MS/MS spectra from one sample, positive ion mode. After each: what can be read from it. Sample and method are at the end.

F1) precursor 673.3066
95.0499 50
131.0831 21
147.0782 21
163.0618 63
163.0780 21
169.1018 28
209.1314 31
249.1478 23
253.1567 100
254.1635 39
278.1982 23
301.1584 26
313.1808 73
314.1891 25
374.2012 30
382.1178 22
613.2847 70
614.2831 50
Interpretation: Losses from the precursor: C2H4O2 to 613.2847. RT 4.9 min.

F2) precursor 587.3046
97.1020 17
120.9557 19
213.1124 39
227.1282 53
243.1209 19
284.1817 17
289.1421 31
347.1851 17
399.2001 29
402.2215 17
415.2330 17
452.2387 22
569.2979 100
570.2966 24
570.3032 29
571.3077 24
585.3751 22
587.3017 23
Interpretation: Losses from the precursor: H2O to 569.2979. Low-mass fragments fit 97.1020 C7H13+. RT 4.9 min.

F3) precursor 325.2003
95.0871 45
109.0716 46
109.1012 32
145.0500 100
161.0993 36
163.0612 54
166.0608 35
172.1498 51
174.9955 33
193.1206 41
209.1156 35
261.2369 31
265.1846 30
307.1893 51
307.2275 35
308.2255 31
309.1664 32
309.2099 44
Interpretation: Losses from the precursor: H2O to 307.1893. Low-mass fragments fit 95.0871 C7H11+. RT 5.0 min.

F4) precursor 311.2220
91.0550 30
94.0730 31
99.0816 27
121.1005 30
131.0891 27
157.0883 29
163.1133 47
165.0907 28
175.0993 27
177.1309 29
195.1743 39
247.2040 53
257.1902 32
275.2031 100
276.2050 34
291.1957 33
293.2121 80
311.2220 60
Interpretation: Best ion formula, uncertain: C18H31O4+. This scan alone may not settle the call. RT 5.0 min.

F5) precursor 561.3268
157.0873 24 C8H13O3+
171.1027 38 C9H15O3+
189.1129 20 C9H17O4+
213.1133 33 C11H17O4+
227.1287 73 C12H19O4+
245.1395 28 C12H21O5+
355.2106 41
369.2289 31 C20H33O6+
373.2227 92 C19H33O7+
374.2264 19
387.2384 57 C20H35O7+
388.2408 20
401.2180 53 C20H33O8+
415.2350 33 C21H35O8+
525.3076 40 C28H45O9+
526.3098 33
543.3165 100 C28H47O10+
544.3193 36
Interpretation: Best ion formula, uncertain: C28H49O11+. RT 5.0 min.

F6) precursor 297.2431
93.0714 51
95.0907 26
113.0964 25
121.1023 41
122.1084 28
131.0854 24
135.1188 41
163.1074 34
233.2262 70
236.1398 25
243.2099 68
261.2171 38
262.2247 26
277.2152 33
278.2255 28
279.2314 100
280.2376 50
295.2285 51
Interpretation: Best ion formula, uncertain: C18H33O3+. RT 5.0 min.

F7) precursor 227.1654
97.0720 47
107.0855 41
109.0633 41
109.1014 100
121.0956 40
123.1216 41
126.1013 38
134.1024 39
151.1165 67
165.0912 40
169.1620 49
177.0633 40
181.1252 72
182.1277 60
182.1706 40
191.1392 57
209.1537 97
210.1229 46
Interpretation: Ion formula C13H23O3+; adduct and structure open. Some main peaks are unassigned, so the spectrum may be mixed. RT 5.0 min.

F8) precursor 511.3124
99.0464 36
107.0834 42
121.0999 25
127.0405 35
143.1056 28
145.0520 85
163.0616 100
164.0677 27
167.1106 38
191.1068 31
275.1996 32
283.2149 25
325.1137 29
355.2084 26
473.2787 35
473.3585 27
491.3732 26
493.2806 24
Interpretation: Low-mass fragments fit 99.0464 C5H7O2+. RT 5.0 min.

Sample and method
Species: Homo sapiens
Instrument: maXis
Preparation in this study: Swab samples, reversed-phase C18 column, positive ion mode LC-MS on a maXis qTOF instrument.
Run details: material: skin swab, chest; method: C18 column, positive mode, maXis
Study: Surferbiome Morocco
MassIVE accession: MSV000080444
